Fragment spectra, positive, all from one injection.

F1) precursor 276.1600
67.955 11
115.049 12
117.110 12
119.043 11
128.047 10
132.041 10
132.080 12 C9H10N+
135.083 8
146.059 47 C9H8NO+
146.083 10
147.067 29
147.106 8
148.076 12 C9H10NO+
155.110 10
161.043 10
169.085 12 C9H13O3+
170.061 12
174.053 9
175.062 100
176.067 11
178.046 12
179.093 8
185.082 13
186.057 14
188.075 14
189.075 12
191.082 9
200.064 8
201.049 17
202.087 55 C12H12NO2+
202.781 12
203.053 8
203.084 13
274.171 20
274.194 30
276.159 15 precursor
C16H22NO3+; most likely C16H21NO3 as [M+H]+. No structure assigned. Eluted at 8.0 min.
Candidates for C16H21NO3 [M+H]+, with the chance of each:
- 3-hydroxy-2-(7-hydroxyheptyl)-1H-quinolin-4-one, OCCCCCCCc1nc2ccccc2c(O)c1O (in silico), p=10%
- none of these, p=90%

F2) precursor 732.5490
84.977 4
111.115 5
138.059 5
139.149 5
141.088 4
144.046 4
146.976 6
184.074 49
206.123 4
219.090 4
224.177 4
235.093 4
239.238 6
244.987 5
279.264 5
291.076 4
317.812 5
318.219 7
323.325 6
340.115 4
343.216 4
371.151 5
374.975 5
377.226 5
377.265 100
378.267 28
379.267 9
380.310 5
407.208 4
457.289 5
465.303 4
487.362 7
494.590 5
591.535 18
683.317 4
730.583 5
Ion formula probably C40H79NO8P+. A better scan would help confirm this. Eluted at 8.0 min.

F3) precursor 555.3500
98.986 11
155.142 11 C10H19O+
161.094 11 C9H14NaO+
187.062 15 C8H11O5+
211.128 34
212.137 16
216.151 7
217.155 11 C13H22NaO+
239.161 10 C12H24NaO3+
242.282 11
244.881 9
250.003 10
255.228 11
271.050 8
282.168 8
296.302 8
309.160 8
313.893 7
325.175 8
331.243 7
339.334 8
357.188 23 C16H30NaO7+
358.192 17
372.216 8
385.218 22 C18H34NaO7+
386.233 11
386.357 8
392.296 9
409.293 66 C22H42NaO5+
410.165 10
410.295 23
493.273 14
537.056 8
538.508 9
546.076 8
555.352 100 precursor
Ion formula probably C28H52NaO9+. A better scan would help confirm this. Eluted at 8.1 min.

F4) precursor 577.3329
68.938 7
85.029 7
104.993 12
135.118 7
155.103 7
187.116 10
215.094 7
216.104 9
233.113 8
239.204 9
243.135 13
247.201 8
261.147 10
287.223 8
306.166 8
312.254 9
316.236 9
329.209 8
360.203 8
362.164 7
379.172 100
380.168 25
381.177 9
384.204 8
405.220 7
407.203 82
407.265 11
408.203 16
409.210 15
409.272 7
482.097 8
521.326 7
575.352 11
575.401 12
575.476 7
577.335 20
By mass alone: 135.118 C10H15+, 85.029 C4H5O2+. Eluted at 8.1 min.

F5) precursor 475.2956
121.103 7
135.115 7
143.045 6
147.125 10
150.137 7
153.018 8
165.089 8
171.115 7
172.958 10
175.017 6
186.950 6
202.126 8
219.177 7
251.046 90 C12H12O4P+
251.975 8
252.057 15
264.273 6
302.144 9
307.108 67 C16H20O4P+
307.162 10
308.117 18
309.126 6 C16H22O4P+
310.308 9
333.138 6
346.316 7
363.171 100 C20H28O4P+
364.178 16
365.960 6
373.187 6
393.316 7 C28H41O+
411.327 7
415.241 7 C25H36O3P+
421.237 6
431.255 6
432.238 6
473.307 6
[M+H]+ of C28H43O4P; best candidate, uncertain: bis(2,4-ditert-butylphenyl) hydrogen phosphate, CC(C)(C)c1ccc(OP(=O)(O)Oc2ccc(C(C)(C)C)cc2C(C)(C)C)c(C(C)(C)C)c1. Likely class: Organic phosphoric acids and derivatives. Eluted at 8.2 min.
Candidates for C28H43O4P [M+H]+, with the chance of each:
- bis(2,4-ditert-butylphenyl) hydrogen phosphate, CC(C)(C)c1ccc(OP(=O)(O)Oc2ccc(C(C)(C)C)cc2C(C)(C)C)c(C(C)(C)C)c1, p=63%
- none of these, p=37%

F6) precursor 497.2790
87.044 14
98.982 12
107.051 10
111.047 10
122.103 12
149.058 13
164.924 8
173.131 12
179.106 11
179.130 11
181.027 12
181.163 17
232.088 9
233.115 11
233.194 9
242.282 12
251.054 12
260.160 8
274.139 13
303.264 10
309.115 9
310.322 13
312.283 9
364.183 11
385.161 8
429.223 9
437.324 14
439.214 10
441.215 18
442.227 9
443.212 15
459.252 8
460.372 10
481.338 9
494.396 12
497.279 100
Ion formula probably C28H43NaO4P+. Another ion of the same compound would help confirm this. Eluted at 8.2 min.

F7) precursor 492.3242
125.024 10
184.945 7
194.153 11 C12H20NO+
215.101 9
221.154 10
232.737 9
251.046 35 C12H12O4P+
251.086 10
252.049 12
253.046 8
307.107 50 C16H20O4P+
308.114 16
309.119 12
322.239 10
327.132 9
358.282 7
362.921 15
363.172 100 C20H28O4P+
364.177 27
365.186 11 C20H30O4P+
401.181 7
403.366 9
404.277 7
409.337 7
419.234 21 C24H36O4P+
428.141 9
431.264 7
431.318 8
441.220 10
455.374 7
458.212 7
471.369 10
475.297 7 C28H44O4P+
476.297 7
477.304 12
490.382 9
Ion formula probably C28H47NO4P+. Eluted at 8.2 min.

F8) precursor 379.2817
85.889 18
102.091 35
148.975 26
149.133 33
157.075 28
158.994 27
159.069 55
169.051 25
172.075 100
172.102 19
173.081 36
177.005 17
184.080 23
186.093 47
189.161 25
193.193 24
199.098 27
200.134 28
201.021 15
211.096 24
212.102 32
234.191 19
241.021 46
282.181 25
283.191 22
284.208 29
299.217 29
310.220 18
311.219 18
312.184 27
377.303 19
The ion is C21H40NaO4+. Another ion of the same compound would help confirm this. Much of the strong signal is not assigned to this ion. Eluted at 8.4 min.

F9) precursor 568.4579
51.062 9
81.069 17 C6H9+
82.060 10
102.091 16 C5H12NO+
117.959 9
123.116 37 C9H15+
124.119 15
133.103 7
151.113 8
159.072 7
167.975 7
173.100 8
185.136 7
188.061 8
196.141 8
213.114 7 C11H17O4+
214.122 8 C14H16NO+
246.165 7
264.271 14 C18H34N+
264.312 11
283.308 8
309.318 7 C21H41O+
311.295 41 C20H39O2+
318.286 8
328.316 13
349.319 8
368.304 9
368.353 100 C23H46NO2+
369.357 19
371.216 7
385.207 10
394.364 7
395.393 7
423.311 14 C25H43O5+
423.345 7 C26H47O4+
568.456 24 precursor
Ion formula probably C33H62NO6+. Eluted at 8.5 min.

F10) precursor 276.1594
93.057 7
104.048 7 C7H6N+
107.081 7
115.117 6
131.856 7
132.044 7 C8H6NO+
146.062 29
147.068 33
151.121 8
153.993 7
154.099 8
155.066 7
166.092 8
172.085 8
172.961 8
174.053 22
175.063 100
176.036 10 C9H6NO3+
176.067 14
179.085 7 C14H11+
184.108 6
188.075 22
189.075 8
193.163 8
200.075 9
201.072 7
202.086 23 C12H12NO2+
203.094 7
205.097 6
230.118 6 C14H16NO2+
256.272 6
258.192 7
259.185 6
260.210 9
274.140 7
274.182 24
C16H22NO3+; most likely C16H21NO3 as [M+H]+. No structure assigned. Eluted at 8.6 min.

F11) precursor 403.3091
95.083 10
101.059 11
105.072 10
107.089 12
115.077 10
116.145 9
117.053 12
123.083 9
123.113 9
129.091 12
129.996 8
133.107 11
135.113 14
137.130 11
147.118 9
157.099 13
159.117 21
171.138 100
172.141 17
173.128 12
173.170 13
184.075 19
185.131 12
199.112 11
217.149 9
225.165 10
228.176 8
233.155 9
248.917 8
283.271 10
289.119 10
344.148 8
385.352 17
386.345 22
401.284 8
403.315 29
By mass alone: 159.117 C12H15+, 147.118 C11H15+, 117.053 C5H9O3+, 115.077 C6H11O2+. Eluted at 8.6 min.

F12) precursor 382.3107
86.097 3 C5H12N+
105.071 2 C8H9+
107.089 2
109.098 3
111.046 2
119.097 3
125.002 3
139.081 3
146.059 2 C9H8NO+
158.065 3
159.069 24
159.124 3
160.071 7
172.076 20 C11H10NO+
173.083 5
184.073 4
185.086 2
186.092 14 C12H12NO+
187.143 3
198.092 2 C13H12NO+
201.111 2
211.154 4
214.123 3 C14H16NO+
228.136 5 C15H18NO+
229.139 3
241.191 3
242.154 4 C16H20NO+
264.265 3
267.274 3
271.185 2
284.205 4
312.237 3
324.332 5
356.944 3
365.239 2
382.310 100 precursor
Ion formula probably C26H40NO+. Likely class: Quinolines and derivatives. Eluted at 8.8 min.
Candidates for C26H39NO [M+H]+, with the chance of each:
- 2-[(E)-dodec-1-enyl]-1-pentylquinolin-4-one, CCCCCCCCCCC=Cc1cc(=O)c2ccccc2n1CCCCC, p=7%
- 1-propyl-2-[(E)-tetradec-1-enyl]quinolin-4-one, CCCCCCCCCCCCC=Cc1cc(=O)c2ccccc2n1CCC, p=6%
- none of these, p=87%

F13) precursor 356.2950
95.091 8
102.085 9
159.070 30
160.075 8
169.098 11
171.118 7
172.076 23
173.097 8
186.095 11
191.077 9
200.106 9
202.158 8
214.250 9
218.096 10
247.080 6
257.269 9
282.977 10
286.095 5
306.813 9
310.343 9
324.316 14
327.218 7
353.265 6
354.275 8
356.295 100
The ion is C24H38NO+. A better scan would help confirm this. Eluted at 8.8 min.

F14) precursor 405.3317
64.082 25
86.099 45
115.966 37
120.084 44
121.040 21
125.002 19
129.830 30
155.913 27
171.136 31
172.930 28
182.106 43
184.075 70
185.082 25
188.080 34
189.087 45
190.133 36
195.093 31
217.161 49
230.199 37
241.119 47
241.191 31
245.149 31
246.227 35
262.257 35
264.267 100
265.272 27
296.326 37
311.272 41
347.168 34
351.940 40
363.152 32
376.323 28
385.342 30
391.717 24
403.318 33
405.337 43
Formula candidates: C21H45N2O5+ (53% of fragment height). Eluted at 8.9 min.

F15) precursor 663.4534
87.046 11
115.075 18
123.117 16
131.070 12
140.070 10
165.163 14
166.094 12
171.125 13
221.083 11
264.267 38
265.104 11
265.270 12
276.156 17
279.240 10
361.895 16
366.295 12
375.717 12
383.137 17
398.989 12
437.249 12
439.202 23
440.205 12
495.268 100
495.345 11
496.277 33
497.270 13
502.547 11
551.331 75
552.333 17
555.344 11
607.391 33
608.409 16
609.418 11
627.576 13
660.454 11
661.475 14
C42H64O4P+; most likely C42H63O4P as [M+H]+. No structure assigned. Eluted at 9.0 min.

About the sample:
Source given for the study: Homo sapiens
Acquired on: maXis
Preparation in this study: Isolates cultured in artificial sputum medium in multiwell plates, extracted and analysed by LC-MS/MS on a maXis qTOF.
Medium: artificial sputum medium
Material: culture
Project: CF Strains ASM Media
Keywords: Cystic Fibrosis, isolates, pathogen
